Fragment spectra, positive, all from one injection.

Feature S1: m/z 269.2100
1. 69.0696 → 20 = C5H9+
2. 73.0282 → 100 = C3H5O2+
3. 81.0696 → 25 = C6H9+
4. 89.0594 → 23
5. 95.0852 → 28 = C7H11+
6. 107.0851 → 19 = C8H11+
7. 109.1008 → 37 = C8H13+
8. 121.1008 → 18 = C9H13+
9. 123.1163 → 21 = C9H15+
10. 127.0749 → 26 = C7H11O2+
11. 195.1221 → 32
12. 233.1528 → 27
13. 251.1634 → 17
14. 251.1996 → 18 = C16H27O2+ loss of H2O
-> Ion C16H29O3+, likely [M+H]+ of C16H28O3; structure open. RT = 1369 s

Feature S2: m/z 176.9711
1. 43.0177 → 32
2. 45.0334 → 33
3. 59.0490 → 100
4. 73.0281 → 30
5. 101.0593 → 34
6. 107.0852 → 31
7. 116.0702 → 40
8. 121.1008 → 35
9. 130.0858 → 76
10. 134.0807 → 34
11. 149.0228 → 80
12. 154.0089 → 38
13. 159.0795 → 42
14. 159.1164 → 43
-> Unassigned. RT = 1375 s

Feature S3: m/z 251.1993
1. 57.0333 → 9 = C3H5O+
2. 59.0489 → 100 = C3H7O+
3. 73.0282 → 22 = C3H5O2+
4. 73.0645 → 28 = C4H9O+
5. 81.0696 → 6 = C6H9+
6. 95.0851 → 6 = C7H11+
7. 101.0593 → 8 = C5H9O2+
8. 109.1007 → 6 = C8H13+
9. 117.0906 → 15 = C6H13O2+
10. 123.0800 → 6 = C8H11O+
11. 131.1062 → 8 = C7H15O2+
12. 191.1423 → 5 = C13H19O+ loss of C3H8O
13. 195.1134 → 5
14. 233.1530 → 12
-> Ion C16H27O2+, likely [M+H]+ of C16H26O2; structure open. RT = 1375 s

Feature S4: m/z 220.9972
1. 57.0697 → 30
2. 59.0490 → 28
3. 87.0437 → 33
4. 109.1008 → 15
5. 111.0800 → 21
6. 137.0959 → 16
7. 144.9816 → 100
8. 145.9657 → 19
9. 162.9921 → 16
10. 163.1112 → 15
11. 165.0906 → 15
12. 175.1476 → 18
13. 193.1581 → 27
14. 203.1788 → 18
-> Precursor loses C2H5NO2 to 145.9657. RT = 1375 s

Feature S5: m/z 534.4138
1. 59.0490 → 27 = C3H7O+
2. 73.0282 → 30 = C3H5O2+
3. 80.0542 → 17
4. 87.0438 → 28 = C4H7O2+
5. 87.0620 → 13
6. 89.0594 → 100
7. 95.0852 → 8 = C7H11+
8. 101.0595 → 12 = C5H9O2+
9. 102.0672 → 18
10. 109.0751 → 8
11. 124.0803 → 11
12. 129.0906 → 10 = C7H13O2+
13. 133.0855 → 50
14. 177.1117 → 14
-> Tentative composition C32H56NO5+. RT = 1375 s

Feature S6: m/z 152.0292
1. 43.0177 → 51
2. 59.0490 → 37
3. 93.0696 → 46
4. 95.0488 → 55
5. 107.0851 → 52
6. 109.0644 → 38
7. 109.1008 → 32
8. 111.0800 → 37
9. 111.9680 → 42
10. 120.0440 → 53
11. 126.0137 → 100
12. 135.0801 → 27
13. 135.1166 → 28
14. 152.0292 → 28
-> Unassigned. RT = 1376 s

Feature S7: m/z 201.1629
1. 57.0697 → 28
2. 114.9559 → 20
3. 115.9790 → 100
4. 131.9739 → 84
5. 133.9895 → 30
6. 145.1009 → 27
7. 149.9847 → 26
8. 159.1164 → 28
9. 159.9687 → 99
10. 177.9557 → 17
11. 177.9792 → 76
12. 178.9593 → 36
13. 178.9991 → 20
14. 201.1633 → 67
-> Tentative composition C15H21+. Much of the strong signal is not assigned to this ion. RT = 1376 s

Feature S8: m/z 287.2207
1. 57.0697 → 44 = C4H9+
2. 81.0696 → 68 = C6H9+
3. 95.0852 → 78 = C7H11+
4. 106.0860 → 44
5. 109.1008 → 71 = C8H13+
6. 111.1166 → 49 = C8H15+
7. 123.1166 → 41 = C9H15+
8. 144.0654 → 43
9. 215.1788 → 53 = C16H23+ loss of H8O4
10. 236.8772 → 57
11. 242.1745 → 93
12. 251.1999 → 44 = C16H27O2+ loss of 2 H2O
13. 254.8878 → 42
14. 264.8722 → 100
-> Ion C16H31O4+, likely [M+H]+ of C16H30O4; structure open. RT = 1377 s

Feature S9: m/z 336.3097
1. 57.0697 → 28 = C4H9+
2. 59.0490 → 19 = C3H7O+
3. 71.0853 → 25 = C5H11+
4. 73.0645 → 3
5. 85.1009 → 20 = C6H13+
6. 87.0437 → 37 = C4H7O2+
7. 89.0594 → 100
8. 90.0627 → 3
9. 99.1165 → 4
10. 107.0699 → 6 = C4H11O3+
11. 133.0855 → 30
12. 151.0960 → 56 = C6H15O4+
13. 319.2832 → 4
-> [M+NH4]+ of C18H38O4; a weak lead is Triethylene Glycol Monododecyl Ether, CCCCCCCCCCCCOCCOCCOCCO or something close to it. Class: Organooxygen compounds. RT = 1378 s.
Possible structures for C18H38O4 [M+NH4]+ (probability): Triethylene Glycol Monododecyl Ether, CCCCCCCCCCCCOCCOCCOCCO (0.50); something else (0.50)

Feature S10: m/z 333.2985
1. 57.0697 → 47 = C4H9+
2. 59.0490 → 6 = C3H7O+
3. 69.0697 → 4
4. 71.0853 → 41 = C5H11+
5. 73.0282 → 7 = C3H5O2+
6. 85.1009 → 25 = C6H13+
7. 87.0437 → 17 = C4H7O2+
8. 89.0594 → 43
9. 99.1166 → 4 = C7H15+
10. 133.0855 → 8
11. 151.0961 → 15 = C6H15O4+
12. 227.2000 → 100
13. 228.2031 → 11
14. 233.9132 → 3
-> Composition C19H41O4+; not identified further. Class: Organooxygen compounds. RT = 1381 s

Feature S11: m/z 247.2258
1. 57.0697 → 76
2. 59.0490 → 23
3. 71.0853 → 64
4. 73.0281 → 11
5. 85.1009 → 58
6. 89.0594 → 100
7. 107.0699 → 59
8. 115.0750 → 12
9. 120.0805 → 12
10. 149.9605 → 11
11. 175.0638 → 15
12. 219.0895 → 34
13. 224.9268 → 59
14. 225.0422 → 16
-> Candidate ion formulas, none certain: C14H31O3+ 0.56. If right, neutral C14H30O3, [M+H]+. If C14H31O3+: main product ions: 115.0750 C6H11O2+, 107.0699 C4H11O3+, 85.1009 C6H13+, 73.0281 C3H5O2+, 71.0853 C5H11+, 59.0490 C3H7O+, 57.0697 C4H9+. RT = 1382 s

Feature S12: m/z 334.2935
1. 57.0697 → 49 = C4H9+
2. 59.0489 → 10 = C3H7O+
3. 71.0853 → 51 = C5H11+
4. 73.0282 → 13 = C3H5O2+
5. 85.1009 → 41 = C6H13+
6. 87.0438 → 27 = C4H7O2+
7. 89.0594 → 100
8. 107.0701 → 7 = C4H11O3+
9. 133.0855 → 28
10. 151.0960 → 14 = C6H15O4+
11. 195.1222 → 7
12. 227.2000 → 44
13. 228.2034 → 11
14. 288.8392 → 6
-> Tentative composition C18H40NO4+. RT = 1384 s.
Possible structures for C18H36O4 [M+NH4]+ (probability): 2-[2-(2-dodec-1-enoxyethoxy)ethoxy]ethanol, CCCCCCCCCCC=COCCOCCOCCO (0.25); something else (0.75)

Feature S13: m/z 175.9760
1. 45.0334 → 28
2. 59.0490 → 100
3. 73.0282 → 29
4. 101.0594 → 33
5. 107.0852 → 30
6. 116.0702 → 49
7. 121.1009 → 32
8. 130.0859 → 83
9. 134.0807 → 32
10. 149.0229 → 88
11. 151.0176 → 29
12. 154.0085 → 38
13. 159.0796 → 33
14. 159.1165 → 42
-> No annotation. RT = 1385 s

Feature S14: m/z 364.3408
1. 57.0697 → 33 = C4H9+
2. 59.0490 → 17 = C3H7O+
3. 71.0853 → 27 = C5H11+
4. 74.0962 → 35
5. 85.1009 → 20 = C6H13+
6. 87.0438 → 46 = C4H7O2+
7. 89.0594 → 100
8. 90.0628 → 6
9. 101.0593 → 6 = C5H9O2+
10. 107.0701 → 6 = C4H11O3+
11. 133.0856 → 32
12. 151.0961 → 48 = C6H15O4+
13. 195.1226 → 5
14. 319.2835 → 6 = C18H39O4+ loss of C2H7N
-> Tentative composition C20H46NO4+. RT = 1385 s

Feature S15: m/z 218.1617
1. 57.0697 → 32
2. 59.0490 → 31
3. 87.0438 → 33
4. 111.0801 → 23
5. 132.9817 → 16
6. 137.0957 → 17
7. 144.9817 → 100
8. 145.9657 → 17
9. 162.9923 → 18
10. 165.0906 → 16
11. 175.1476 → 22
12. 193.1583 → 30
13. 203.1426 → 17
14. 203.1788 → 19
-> Low-mass fragments fit 57.0697 C4H9+. RT = 1389 s

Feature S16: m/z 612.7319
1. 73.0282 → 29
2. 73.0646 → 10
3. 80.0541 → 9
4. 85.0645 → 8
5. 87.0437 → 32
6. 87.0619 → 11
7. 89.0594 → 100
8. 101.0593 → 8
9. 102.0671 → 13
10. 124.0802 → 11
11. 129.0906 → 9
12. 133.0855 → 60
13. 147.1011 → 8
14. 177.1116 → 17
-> Low-mass fragments fit 147.1011 C7H15O3+, 133.0855 C6H13O3+, 129.0906 C7H13O2+, 101.0593 C5H9O2+, 89.0594 C4H9O2+, 87.0437 C4H7O2+, 85.0645 C5H9O+, 73.0646 C4H9O+, 73.0282 C3H5O2+. RT = 1390 s

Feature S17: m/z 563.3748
1. 73.0282 → 28 = C3H5O2+
2. 80.0541 → 9
3. 85.0646 → 7 = C5H9O+
4. 87.0437 → 29 = C4H7O2+
5. 87.0620 → 10
6. 89.0594 → 95 = C4H9O2+
7. 101.0594 → 6 = C5H9O2+
8. 102.0671 → 13
9. 117.0905 → 6 = C6H13O2+
10. 124.0801 → 10
11. 129.0908 → 5 = C7H13O2+
12. 133.0855 → 51 = C6H13O3+
13. 177.1116 → 13 = C8H17O4+
14. 563.3746 → 100 = C27H56NaO10+ precursor
-> Ion C27H56NaO10+, likely [M+Na]+ of C27H56O10; structure open. Another ion of the same compound would help confirm this. RT = 1392 s

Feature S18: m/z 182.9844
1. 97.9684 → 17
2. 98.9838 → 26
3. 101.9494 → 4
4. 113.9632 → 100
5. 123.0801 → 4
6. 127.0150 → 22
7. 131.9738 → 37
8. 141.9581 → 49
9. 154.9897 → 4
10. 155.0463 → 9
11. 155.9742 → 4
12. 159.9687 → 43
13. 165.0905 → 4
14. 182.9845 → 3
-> Reads as iron adduct ion (FeC5H7N2O2+). RT = 1396 s

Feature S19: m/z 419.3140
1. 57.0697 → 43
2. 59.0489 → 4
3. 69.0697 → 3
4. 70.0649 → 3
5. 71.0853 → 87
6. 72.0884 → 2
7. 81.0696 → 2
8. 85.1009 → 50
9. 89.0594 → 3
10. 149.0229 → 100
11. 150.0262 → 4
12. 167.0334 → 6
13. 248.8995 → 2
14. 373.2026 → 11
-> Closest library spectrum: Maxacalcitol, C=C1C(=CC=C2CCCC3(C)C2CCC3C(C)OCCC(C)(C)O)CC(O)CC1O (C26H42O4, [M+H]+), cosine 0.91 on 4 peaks; too weak to name it. Candidate ion formulas, none certain: C26H43O4+ 0.74. If C26H43O4+: peaks explained: 167.0334 C8H7O4+, 149.0229 C8H5O3+, 85.1009 C6H13+, 71.0853 C5H11+, 57.0697 C4H9+. RT = 1397 s

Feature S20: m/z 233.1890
1. 57.0697 → 3 = C4H9+
2. 59.0490 → 5 = C3H7O+
3. 71.0490 → 3 = C4H7O+
4. 73.0281 → 3
5. 145.1008 → 7 = C11H13+ loss of C5H12O
6. 159.0797 → 4
7. 173.0804 → 3
8. 175.1111 → 5 = C12H15O+ loss of C4H10
9. 191.1423 → 4 = C13H19O+ loss of C3H6
10. 205.0743 → 4
11. 210.9498 → 6
12. 215.1425 → 10
13. 217.1064 → 8
14. 233.1893 → 100 = C16H25O+ precursor
-> Tentative composition C16H25O+. This spectrum alone may not be enough to confirm it. RT = 1398 s

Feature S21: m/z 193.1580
1. 46.0650 → 55
2. 57.0697 → 15 = C4H9+
3. 59.0490 → 100 = C3H7O+
4. 73.0282 → 9
5. 87.0437 → 8
6. 107.0852 → 8 = C8H11+ loss of C5H10O
7. 119.0853 → 9 = C9H11+ loss of C4H10O
8. 133.1008 → 16 = C10H13+ loss of C3H8O
9. 135.1165 → 23 = C10H15+ loss of C3H6O
10. 147.1165 → 14 = C11H15+ loss of C2H6O
11. 167.0551 → 9
12. 175.1113 → 11
13. 175.1476 → 14 = C13H19+ loss of H2O
14. 193.1582 → 38 = C13H21O+ precursor
-> Ion C13H21O+, likely [M+H]+ of C13H20O; structure open. RT = 1399 s

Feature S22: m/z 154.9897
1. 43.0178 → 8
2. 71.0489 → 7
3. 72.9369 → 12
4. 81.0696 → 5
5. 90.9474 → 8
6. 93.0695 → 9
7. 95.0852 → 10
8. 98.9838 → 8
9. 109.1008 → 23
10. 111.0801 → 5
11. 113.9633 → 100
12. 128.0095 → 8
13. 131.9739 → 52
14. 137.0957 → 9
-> Reads as iron adduct ion (FeC4H7N2O+). RT = 1400 s

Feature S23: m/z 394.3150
1. 57.0697 → 23 = C4H9+
2. 59.0490 → 17 = C3H7O+
3. 71.0853 → 16 = C5H11+
4. 74.0963 → 29
5. 75.0996 → 8
6. 85.1010 → 12 = C6H13+
7. 87.0438 → 66 = C4H7O2+
8. 89.0594 → 44 = C4H9O2+
9. 133.0855 → 32 = C6H13O3+
10. 195.1222 → 36 = C8H19O5+
11. 199.1687 → 10 = C12H23O2+
12. 227.2001 → 100
13. 228.2036 → 7
14. 349.2936 → 7 = C19H41O5+ loss of CH3NO
-> Tentative composition C20H44NO6+. RT = 1407 s

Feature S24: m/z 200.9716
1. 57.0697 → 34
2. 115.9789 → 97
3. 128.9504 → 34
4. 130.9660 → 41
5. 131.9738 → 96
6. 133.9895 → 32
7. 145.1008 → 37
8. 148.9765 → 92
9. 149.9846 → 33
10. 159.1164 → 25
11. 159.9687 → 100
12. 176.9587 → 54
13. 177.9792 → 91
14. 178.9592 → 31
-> Likely inorganic or metal-containing ion. RT = 1408 s

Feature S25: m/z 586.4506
1. 73.0282 → 29 = C3H5O2+
2. 80.0542 → 12
3. 85.0645 → 8 = C5H9O+
4. 87.0437 → 32 = C4H7O2+
5. 87.0619 → 9
6. 89.0594 → 100 = C4H9O2+
7. 101.0593 → 9 = C5H9O2+
8. 102.0671 → 13
9. 103.0750 → 9 = C5H11O2+
10. 117.0906 → 28 = C6H13O2+
11. 124.0802 → 11
12. 129.0906 → 9 = C7H13O2+
13. 133.0855 → 57 = C6H13O3+
14. 177.1116 → 16 = C8H17O4+
-> Tentative composition C29H64NO10+. RT = 1408 s

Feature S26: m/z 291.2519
1. 57.0697 → 40 = C4H9+
2. 59.0490 → 7 = C3H7O+
3. 71.0853 → 41 = C5H11+
4. 73.0282 → 4
5. 85.1009 → 30 = C6H13+
6. 87.0437 → 5 = C4H7O2+
7. 89.0594 → 100
8. 99.1165 → 4 = C7H15+
9. 101.0595 → 4 = C5H9O2+
10. 107.0699 → 40 = C4H11O3+
11. 133.0854 → 11
12. 151.0961 → 13 = C6H15O4+
13. 245.1059 → 3
14. 263.1161 → 7
-> [M+H]+ of C16H34O4; a weak lead is 2-[2-(2-decoxyethoxy)ethoxy]ethanol, CCCCCCCCCCOCCOCCOCCO or something close to it. Class: Organooxygen compounds. RT = 1409 s.
Possible structures for C16H34O4 [M+H]+ (probability): 2-[2-(2-decoxyethoxy)ethoxy]ethanol, CCCCCCCCCCOCCOCCOCCO (0.55); 2-[2-(2-decan-2-yloxyethoxy)ethoxy]ethanol, CCCCCCCCC(C)OCCOCCOCCO (0.04); something else (0.41)

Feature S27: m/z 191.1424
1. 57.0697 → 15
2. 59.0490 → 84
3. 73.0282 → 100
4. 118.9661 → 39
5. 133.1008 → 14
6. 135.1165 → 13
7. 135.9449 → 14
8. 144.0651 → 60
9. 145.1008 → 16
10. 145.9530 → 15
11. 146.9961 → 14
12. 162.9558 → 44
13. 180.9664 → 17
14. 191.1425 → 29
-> Tentative composition C13H19O+. Much of the strong signal is not assigned to this ion. RT = 1409 s

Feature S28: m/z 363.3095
1. 57.0697 → 38 = C4H9+
2. 59.0490 → 4 = C3H7O+
3. 71.0853 → 36 = C5H11+
4. 73.0282 → 4 = C3H5O2+
5. 73.0646 → 5 = C4H9O+
6. 74.0962 → 18
7. 85.1009 → 20 = C6H13+
8. 89.0594 → 100
9. 99.1164 → 4 = C7H15+
10. 107.0699 → 7 = C4H11O3+
11. 133.0854 → 33
12. 151.0960 → 28 = C6H15O4+
13. 177.1118 → 5
14. 195.1222 → 10 = C8H19O5+
-> [M+H]+ of C20H42O5; a weak lead is 2-[2-[2-[2-(5-methylundecoxy)ethoxy]ethoxy]ethoxy]ethanol, CCCCCCC(C)CCCCOCCOCCOCCOCCO or something close to it. Class: Organooxygen compounds. RT = 1411 s.
Possible structures for C20H42O5 [M+H]+ (probability): 3,6,9,12-Tetraoxatetracosan-1-ol, CCCCCCCCCCCCOCCOCCOCCOCCO (0.30); 2-[2-[2-[2-(3-methylundecoxy)ethoxy]ethoxy]ethoxy]ethanol, CCCCCCCCC(C)CCOCCOCCOCCOCCO (0.07); 2-[2-[2-[2-(5-methylundecoxy)ethoxy]ethoxy]ethoxy]ethanol, CCCCCCC(C)CCCCOCCOCCOCCOCCO (0.06); 2-[2-[2-[2-(4-methylundecoxy)ethoxy]ethoxy]ethoxy]ethanol, CCCCCCCC(C)CCCOCCOCCOCCOCCO (0.03); something else (0.54)

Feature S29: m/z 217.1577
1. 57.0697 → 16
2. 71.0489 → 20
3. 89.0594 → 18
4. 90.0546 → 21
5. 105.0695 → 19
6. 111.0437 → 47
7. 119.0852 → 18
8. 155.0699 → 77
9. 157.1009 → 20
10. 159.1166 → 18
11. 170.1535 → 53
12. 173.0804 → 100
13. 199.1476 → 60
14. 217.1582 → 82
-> Tentative composition C15H21O+. RT = 1412 s

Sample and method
Sample origin: Archangium primigenium
Mass spectrometer: Orbitrap Fusion
Method: Orbitrap Fusion
Project: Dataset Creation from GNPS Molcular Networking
Keywords: Archangium
